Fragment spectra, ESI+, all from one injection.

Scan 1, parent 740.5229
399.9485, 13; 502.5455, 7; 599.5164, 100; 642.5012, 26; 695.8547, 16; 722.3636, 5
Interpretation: A weak lead: PE 36:4, C41H74NO8P, [M+H]+. Observed at 666 s.
Annotated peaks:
  599.5164 C36H72O4P+ loss of C5H3NO4

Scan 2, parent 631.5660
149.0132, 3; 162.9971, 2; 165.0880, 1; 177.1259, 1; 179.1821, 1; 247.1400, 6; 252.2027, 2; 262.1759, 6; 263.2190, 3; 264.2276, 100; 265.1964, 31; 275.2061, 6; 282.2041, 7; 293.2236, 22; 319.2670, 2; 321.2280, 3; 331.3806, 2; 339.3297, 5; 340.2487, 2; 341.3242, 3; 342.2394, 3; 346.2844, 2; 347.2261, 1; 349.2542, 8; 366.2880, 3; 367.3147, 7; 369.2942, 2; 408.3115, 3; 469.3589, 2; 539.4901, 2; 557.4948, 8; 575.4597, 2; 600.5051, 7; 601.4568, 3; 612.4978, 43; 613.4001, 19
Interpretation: Best ion formula, uncertain: C41H75O4+. Some main peaks are unassigned, so the spectrum may be mixed. Observed at 1040 s.

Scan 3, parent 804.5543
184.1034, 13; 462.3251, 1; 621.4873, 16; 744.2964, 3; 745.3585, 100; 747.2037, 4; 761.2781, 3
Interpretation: Best ion formula, uncertain: C46H79NO8P+. This scan alone may not settle the call. Some main peaks are unassigned, so the spectrum may be mixed. Observed at 738 s.

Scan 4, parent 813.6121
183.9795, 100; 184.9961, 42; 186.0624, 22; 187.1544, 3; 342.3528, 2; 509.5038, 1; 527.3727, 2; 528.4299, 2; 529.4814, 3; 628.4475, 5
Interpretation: Best ion formula, uncertain: C45H86N2O8P+. Observed at 960 s.
Annotated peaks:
  184.9961 C2H6N2O6P+

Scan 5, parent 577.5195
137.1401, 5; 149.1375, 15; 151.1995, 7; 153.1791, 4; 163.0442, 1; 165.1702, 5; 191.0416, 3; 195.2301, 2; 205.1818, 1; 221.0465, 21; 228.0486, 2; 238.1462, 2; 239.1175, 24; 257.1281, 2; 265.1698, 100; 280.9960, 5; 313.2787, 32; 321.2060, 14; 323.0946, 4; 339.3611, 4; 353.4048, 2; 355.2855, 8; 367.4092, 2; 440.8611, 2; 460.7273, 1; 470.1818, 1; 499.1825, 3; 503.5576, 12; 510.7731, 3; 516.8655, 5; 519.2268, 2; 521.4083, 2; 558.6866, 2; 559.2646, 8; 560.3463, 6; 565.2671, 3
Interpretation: Best ion formula, uncertain: C37H69O4+. Some main peaks are unassigned, so the spectrum may be mixed. Observed at 481 s.

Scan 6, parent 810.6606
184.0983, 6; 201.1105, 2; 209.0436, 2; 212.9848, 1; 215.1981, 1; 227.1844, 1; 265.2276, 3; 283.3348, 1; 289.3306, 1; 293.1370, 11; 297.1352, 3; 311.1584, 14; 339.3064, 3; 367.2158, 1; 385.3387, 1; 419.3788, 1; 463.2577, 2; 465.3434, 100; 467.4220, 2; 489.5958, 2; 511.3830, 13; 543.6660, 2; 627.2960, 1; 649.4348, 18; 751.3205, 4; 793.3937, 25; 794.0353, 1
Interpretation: Best ion formula, uncertain: C51H88NO6+. Observed at 1130 s.
Annotated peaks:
  184.0983 C9H14NO3+
  293.1370 C16H21O5+
  511.3830 C33H51O4+

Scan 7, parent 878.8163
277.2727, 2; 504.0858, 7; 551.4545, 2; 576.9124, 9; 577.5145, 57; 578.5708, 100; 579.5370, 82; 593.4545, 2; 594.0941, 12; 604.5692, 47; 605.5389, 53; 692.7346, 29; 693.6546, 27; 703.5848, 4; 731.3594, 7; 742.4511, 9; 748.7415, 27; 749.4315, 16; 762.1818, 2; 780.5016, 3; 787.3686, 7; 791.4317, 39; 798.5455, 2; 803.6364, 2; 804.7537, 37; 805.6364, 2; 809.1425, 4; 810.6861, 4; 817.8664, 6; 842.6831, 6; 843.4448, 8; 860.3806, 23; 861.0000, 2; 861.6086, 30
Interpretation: The ion is C55H108NO6+. Observed at 421 s.
Annotated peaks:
  577.5145 C37H69O4+
  579.5370 C37H71O4+
  604.5692 C39H74NO3+
  692.7346 C46H94NO2+ loss of C9H14O4

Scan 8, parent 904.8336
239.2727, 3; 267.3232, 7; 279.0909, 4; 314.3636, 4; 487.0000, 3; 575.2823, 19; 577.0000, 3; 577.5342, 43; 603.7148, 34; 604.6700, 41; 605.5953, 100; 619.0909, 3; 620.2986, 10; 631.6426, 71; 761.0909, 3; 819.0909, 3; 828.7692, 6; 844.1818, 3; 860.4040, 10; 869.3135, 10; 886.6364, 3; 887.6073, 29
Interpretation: The ion is C57H110NO6+. This scan alone may not settle the call. Observed at 409 s.

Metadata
Organism or sample type: Mus musculus
Acquired on: LTQ-FT Thermo Scientific
Study design: Lipid droplets were isolated from hepatocytes of mice that were fed normal chow, fasted, or fed a high-fat diet. Lipidomic profiles of triacylglycerols and phospholipids were compared to see how nutritional stress changes the lipid droplet lipidome.
Genotype: wild type
Treatment: fed high-fat diet
Method: phospholipid positive mode LC-MS, FT-ICR
Material: hepatocyte lipid droplets
Data set: MetaboLights MTBLS26 - GNPS Lipidomic analysis of lipid droplets from murine hepatocytes reveals distinct signatures for nutritional stress.
